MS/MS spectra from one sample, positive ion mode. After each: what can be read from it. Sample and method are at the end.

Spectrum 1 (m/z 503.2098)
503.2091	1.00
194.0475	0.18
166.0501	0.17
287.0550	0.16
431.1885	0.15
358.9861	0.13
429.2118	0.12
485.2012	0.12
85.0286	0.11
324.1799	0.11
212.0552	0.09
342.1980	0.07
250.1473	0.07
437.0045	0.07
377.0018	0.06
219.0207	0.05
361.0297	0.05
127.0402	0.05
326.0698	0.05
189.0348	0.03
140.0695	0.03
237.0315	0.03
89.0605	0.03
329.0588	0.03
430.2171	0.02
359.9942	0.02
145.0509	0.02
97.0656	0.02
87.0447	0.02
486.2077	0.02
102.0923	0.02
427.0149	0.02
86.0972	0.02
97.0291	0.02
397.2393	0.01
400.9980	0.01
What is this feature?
Neutral losses: H2O to 485.2012, C2H2O3 to 429.2118. Low-mass fragments fit 102.0923 C5H12NO+, 97.0656 C6H9O+, 97.0291 C5H5O2+, 89.0605 C4H9O2+, 87.0447 C4H7O2+, 86.0972 C5H12N+, 85.0286 C4H5O2+. Formula candidates: C25H29F2N4O5+, score 0.10. RT 158 s.

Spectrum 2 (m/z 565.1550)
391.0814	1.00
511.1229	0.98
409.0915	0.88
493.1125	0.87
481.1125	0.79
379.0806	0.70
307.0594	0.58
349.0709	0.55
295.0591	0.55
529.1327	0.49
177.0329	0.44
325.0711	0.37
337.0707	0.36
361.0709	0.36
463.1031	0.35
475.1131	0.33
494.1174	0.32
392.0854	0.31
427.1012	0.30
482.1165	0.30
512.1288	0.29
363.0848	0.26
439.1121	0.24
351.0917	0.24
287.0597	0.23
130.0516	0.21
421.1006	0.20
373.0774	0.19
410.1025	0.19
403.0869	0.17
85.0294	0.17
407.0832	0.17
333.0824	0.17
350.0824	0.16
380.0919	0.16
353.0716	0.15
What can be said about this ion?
Ion formula C26H29O14+; adduct and structure open. RT 158 s.
Fragment ions: 529.1327 = C26H25O12+ (2 H2O lost); 511.1229 = C26H23O11+ (3 H2O lost); 493.1125 = C26H21O10+ (H8O4 lost); 481.1125 = C25H21O10+ (CH8O4 lost); 463.1031 = C25H19O9+; 427.1012 = C22H19O9+; 421.1006 = C16H21O13+; 410.1025 = C22H18O8+•; 407.0832 = C15H19O13+; 403.0869 = C16H19O12+; 373.0774 = C15H17O11+; 353.0716 = C12H17O12+; 351.0917 = C13H19O11+; 350.0824 = C13H18O11+•; 337.0707 = C19H13O6+; 333.0824 = C13H17O10+; 325.0711 = C18H13O6+; 307.0594 = C18H11O5+; 295.0591 = C17H11O5+; 287.0597 = C8H15O11+; 85.0294 = C4H5O2+

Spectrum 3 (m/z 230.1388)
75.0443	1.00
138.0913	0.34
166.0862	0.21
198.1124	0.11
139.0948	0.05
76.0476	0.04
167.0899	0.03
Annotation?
C11H20NO4+; most likely C11H19NO4 as [M+H]+. No structure assigned. RT 158 s.
Fragment ions: 198.1124 = C10H16NO3+ (CH4O lost); 166.0862 = C9H12NO2+ (C2H8O2 lost); 138.0913 = C8H12NO+ (C3H8O3 lost); 75.0443 = C3H7O2+

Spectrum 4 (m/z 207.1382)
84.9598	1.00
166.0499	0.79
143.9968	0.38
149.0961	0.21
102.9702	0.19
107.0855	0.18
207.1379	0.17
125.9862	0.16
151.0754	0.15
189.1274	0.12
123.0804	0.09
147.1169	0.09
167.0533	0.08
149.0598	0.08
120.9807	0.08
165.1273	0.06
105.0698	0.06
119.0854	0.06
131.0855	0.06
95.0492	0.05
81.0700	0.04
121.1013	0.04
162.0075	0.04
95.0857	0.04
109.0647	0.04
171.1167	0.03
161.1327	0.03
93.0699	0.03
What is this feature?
Ion formula C13H19O2+; adduct and structure open. Some main peaks are unassigned, so the spectrum may be mixed. RT 161 s.

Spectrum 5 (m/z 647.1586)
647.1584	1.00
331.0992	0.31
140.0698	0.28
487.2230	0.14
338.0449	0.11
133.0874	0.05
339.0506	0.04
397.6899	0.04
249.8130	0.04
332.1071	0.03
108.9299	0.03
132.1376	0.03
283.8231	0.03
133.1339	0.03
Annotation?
Ion formula C28H32NaO16+; adduct and structure open. This scan alone may not settle the call. RT 162 s.

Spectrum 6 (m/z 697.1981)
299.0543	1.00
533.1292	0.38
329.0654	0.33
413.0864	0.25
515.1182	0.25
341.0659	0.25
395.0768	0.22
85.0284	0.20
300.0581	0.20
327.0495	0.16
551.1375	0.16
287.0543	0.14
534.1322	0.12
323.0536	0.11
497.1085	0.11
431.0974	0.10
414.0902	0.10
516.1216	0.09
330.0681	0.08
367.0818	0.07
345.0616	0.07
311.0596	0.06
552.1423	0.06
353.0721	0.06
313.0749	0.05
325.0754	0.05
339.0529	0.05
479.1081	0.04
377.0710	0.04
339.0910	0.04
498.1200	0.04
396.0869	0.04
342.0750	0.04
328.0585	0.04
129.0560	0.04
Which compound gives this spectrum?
Best ion formula, uncertain: C31H37O18+. RT 162 s.
Fragment ions: 551.1375 = C25H27O14+; 533.1292 = C25H25O13+; 515.1182 = C25H23O12+; 431.0974 = C21H19O10+; 413.0864 = C21H17O9+; 395.0768 = C21H15O8+; 377.0710 = C14H17O12+; 367.0818 = C20H15O7+; 353.0721 = C12H17O12+; 345.0616 = C17H13O8+; 341.0659 = C18H13O7+; 339.0910 = C12H19O11+; 329.0654 = C17H13O7+; 327.0495 = C17H11O7+; 325.0754 = C11H17O11+; 323.0536 = C18H11O6+; 313.0749 = C10H17O11+; 311.0596 = C10H15O11+; 299.0543 = C16H11O6+; 287.0543 = C15H11O6+; 85.0284 = C4H5O2+

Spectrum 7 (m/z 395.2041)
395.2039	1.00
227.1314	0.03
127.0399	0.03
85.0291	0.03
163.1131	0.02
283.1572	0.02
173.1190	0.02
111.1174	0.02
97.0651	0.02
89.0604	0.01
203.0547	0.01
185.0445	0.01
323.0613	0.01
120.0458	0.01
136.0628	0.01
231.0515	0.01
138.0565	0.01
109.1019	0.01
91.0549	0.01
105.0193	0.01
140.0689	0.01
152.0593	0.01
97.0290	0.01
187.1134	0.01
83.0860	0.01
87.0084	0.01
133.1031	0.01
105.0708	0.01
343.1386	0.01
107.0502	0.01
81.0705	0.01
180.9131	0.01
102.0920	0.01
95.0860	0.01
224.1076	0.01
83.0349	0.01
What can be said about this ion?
Low-mass fragments fit 127.0399 C6H7O3+, 111.1174 C8H15+, 109.1019 C8H13+, 107.0502 C7H7O+, 105.0708 C8H9+, 102.0920 C5H12NO+, 97.0290 C5H5O2+, 95.0860 C7H11+, 91.0549 C7H7+, 89.0604 C4H9O2+, 87.0084 C3H3O3+, 85.0291 C4H5O2+, 83.0860 C6H11+, 81.0705 C6H9+. RT 162 s.

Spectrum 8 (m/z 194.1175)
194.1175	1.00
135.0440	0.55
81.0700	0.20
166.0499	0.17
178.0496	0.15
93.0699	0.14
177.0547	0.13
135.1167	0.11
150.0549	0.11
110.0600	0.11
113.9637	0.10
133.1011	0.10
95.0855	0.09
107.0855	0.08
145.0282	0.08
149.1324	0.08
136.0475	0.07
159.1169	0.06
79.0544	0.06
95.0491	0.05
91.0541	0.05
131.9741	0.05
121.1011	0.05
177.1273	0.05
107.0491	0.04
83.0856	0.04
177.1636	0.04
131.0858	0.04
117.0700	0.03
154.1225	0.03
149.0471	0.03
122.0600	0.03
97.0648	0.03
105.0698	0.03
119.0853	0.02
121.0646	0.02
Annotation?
C11H16NO2+; most likely C11H15NO2 as [M+H]+. No structure assigned. RT 163 s.
Fragment ions: 194.1175 = C11H16NO2+ (precursor); 150.0549 = C8H8NO2+ (C3H8 lost); 135.1167 = C10H15+ (CHNO2 lost); 135.0440 = C8H7O2+ (C3H9N lost); 133.1011 = C10H13+ (CH3NO2 lost); 131.0858 = C10H11+ (CH5NO2 lost); 122.0600 = C7H8NO+ (C4H8O lost); 121.1011 = C9H13+ (C2H3NO2 lost); 119.0853 = C9H11+ (C2H5NO2 lost); 117.0700 = C9H9+ (C2H7NO2 lost); 110.0600 = C6H8NO+ (C5H8O lost); 107.0855 = C8H11+ (C3H5NO2 lost); 107.0491 = C7H7O+ (C4H9NO lost); 105.0698 = C8H9+ (C3H7NO2 lost); 97.0648 = C6H9O+ (C5H7NO lost); 95.0855 = C7H11+ (C4H5NO2 lost); 95.0491 = C6H7O+ (C5H9NO lost); 93.0699 = C7H9+; 91.0541 = C7H7+; 83.0856 = C6H11+; 81.0700 = C6H9+; 79.0544 = C6H7+

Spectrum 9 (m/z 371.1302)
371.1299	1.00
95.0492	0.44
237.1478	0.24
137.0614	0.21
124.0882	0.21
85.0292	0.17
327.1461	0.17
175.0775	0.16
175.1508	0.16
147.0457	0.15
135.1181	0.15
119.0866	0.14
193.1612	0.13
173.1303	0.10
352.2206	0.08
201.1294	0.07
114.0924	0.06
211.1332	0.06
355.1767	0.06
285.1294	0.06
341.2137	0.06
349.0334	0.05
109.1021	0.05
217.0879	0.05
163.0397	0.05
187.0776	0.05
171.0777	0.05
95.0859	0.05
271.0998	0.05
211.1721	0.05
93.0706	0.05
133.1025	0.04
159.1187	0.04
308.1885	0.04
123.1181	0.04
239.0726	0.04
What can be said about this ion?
Ion formula C15H24NaO9+; adduct and structure open. This ion alone may not settle the call. RT 164 s.

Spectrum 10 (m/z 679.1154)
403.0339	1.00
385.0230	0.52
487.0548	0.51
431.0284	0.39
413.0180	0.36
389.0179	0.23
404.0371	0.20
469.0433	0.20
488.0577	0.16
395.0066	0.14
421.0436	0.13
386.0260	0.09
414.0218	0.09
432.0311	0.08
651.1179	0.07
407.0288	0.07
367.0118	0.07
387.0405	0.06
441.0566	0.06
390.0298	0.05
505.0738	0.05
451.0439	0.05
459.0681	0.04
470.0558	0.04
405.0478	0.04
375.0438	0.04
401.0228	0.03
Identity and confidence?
Formula candidates: C29H27O19+, score 0.53. If right, neutral C29H26O19, [M+H]+. Under C29H27O19+: fragment formulas: 651.1179 C28H27O18+, 505.0738 C26H17O11+, 487.0548 C15H19O18+, 431.0284 C12H15O17+, 421.0436 C11H17O17+, 413.0180 C12H13O16+, 407.0288 C10H15O17+, 403.0339 C11H15O16+, 395.0066 C12H11O15+, 389.0179 C10H13O16+, 387.0405 C11H15O15+, 385.0230 C11H13O15+. RT 164 s.

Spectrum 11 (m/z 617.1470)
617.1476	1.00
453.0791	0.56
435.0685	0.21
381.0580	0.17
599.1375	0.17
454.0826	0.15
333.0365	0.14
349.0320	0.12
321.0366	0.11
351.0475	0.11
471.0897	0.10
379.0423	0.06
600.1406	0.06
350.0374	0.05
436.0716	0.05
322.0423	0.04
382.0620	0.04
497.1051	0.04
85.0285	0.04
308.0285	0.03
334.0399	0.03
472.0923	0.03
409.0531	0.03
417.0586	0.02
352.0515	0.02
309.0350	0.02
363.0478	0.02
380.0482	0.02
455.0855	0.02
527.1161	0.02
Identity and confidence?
Likely 2''-O-rhamnosylisoorietin, CC1OC(OC2C(c3c(O)cc4oc(-c5ccc(O)c(O)c5)cc(=O)c4c3O)OC(CO)C(O)C2O)C(O)C(O)C1O or a close isomer (C27H30O15, [M+Na]+). RT 164 s.
Chance of each structure for C27H30O15 [M+Na]+: 2''-O-rhamnosylisoorietin, CC1OC(OC2C(c3c(O)cc4oc(-c5ccc(O)c(O)c5)cc(=O)c4c3O)OC(CO)C(O)C2O)C(O)C(O)C1O: 33%; Orientin 2''-O-rhamnoside, CC1OC(OC2C(c3c(O)cc(O)c4c(=O)cc(-c5ccc(O)c(O)c5)oc34)OC(CO)C(O)C2O)C(O)C(O)C1O: 4%; other: 63%
Fragment ions: 617.1476 = C27H30NaO15+ (precursor); 599.1375 = C27H28NaO14+ (H2O lost); 471.0897 = C21H20NaO11+; 453.0791 = C21H18NaO10+; 435.0685 = C21H16NaO9+; 409.0531 = C19H14NaO9+; 379.0423 = C18H12NaO8+; 351.0475 = C17H12NaO7+; 349.0320 = C17H10NaO7+; 333.0365 = C17H10NaO6+; 321.0366 = C16H10NaO6+; 85.0285 = C4H5O2+

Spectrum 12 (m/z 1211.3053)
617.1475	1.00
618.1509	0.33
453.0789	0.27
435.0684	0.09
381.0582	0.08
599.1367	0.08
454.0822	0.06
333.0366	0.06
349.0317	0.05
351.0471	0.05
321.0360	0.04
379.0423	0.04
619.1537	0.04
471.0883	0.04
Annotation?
Ion formula C54H60NaO30+; adduct and structure open. Some main peaks are unassigned, so the spectrum may be mixed. RT 165 s.

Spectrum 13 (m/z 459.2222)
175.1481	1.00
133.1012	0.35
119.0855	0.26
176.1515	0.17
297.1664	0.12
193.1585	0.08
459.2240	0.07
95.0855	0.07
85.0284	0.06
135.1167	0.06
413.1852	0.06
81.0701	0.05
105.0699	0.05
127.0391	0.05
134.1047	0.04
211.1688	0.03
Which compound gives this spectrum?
C22H35O10+; most likely C22H34O10 as [M+H]+. No structure assigned. RT 166 s.
Fragment ions: 459.2240 = C22H35O10+ (precursor); 193.1585 = C13H21O+; 175.1481 = C13H19+; 135.1167 = C10H15+; 133.1012 = C10H13+; 127.0391 = C6H7O3+; 119.0855 = C9H11+; 105.0699 = C8H9+; 95.0855 = C7H11+; 85.0284 = C4H5O2+; 81.0701 = C6H9+

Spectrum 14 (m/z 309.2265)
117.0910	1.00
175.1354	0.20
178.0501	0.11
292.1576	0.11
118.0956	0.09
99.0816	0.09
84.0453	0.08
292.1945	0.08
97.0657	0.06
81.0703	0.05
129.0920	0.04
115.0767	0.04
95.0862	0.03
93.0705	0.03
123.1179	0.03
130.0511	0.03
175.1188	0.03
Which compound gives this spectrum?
Tentatively PPG (5), CC(O)COC(C)COC(C)COC(C)COC(C)CO or a related isomer (C15H32O6, [M+H]+). Likely class: Organooxygen compounds. RT 169 s.
Chance of each structure for C15H32O6 [M+H]+: PPG (5), CC(O)COC(C)COC(C)COC(C)COC(C)CO: 23%; OCCCOCCCOCCCOCCCOCCCO: 9%; CC(O)COCC(C)OC(C)COCC(C)OC(C)CO: 3%; other: 65%
Fragment ions: 129.0920 = C7H13O2+; 117.0910 = C6H13O2+; 99.0816 = C6H11O+; 97.0657 = C6H9O+; 81.0703 = C6H9+

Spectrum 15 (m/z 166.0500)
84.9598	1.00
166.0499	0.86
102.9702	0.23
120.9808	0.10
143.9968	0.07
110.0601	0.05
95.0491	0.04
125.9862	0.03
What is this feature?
Reads as calcium adduct ion (CaC2H12N3O3+). RT 169 s.

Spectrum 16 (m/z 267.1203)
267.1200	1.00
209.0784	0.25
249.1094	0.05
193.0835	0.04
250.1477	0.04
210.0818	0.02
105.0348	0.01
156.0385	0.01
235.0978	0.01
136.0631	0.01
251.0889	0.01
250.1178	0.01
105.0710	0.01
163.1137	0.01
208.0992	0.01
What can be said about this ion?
Best ion formula, uncertain: C12H20NaO5+. RT 169 s.
Fragment ions: 267.1200 = C12H20NaO5+ (precursor); 251.0889 = C11H16NaO5+ (CH4 lost); 249.1094 = C12H18NaO4+ (H2O lost); 209.0784 = C9H14NaO4+ (C3H6O lost); 193.0835 = C9H14NaO3+ (C3H6O2 lost); 105.0710 = C8H9+

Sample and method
Species: Zea mays with Bacillus subtilis
Acquired on: Q-Exactive
Preparation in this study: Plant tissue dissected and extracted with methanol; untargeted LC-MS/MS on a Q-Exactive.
Extract: methanol
Material: corn plant tissue
Treatment: Bacillus subtilis inoculation
Study: Corn-Bacillus Interaction V
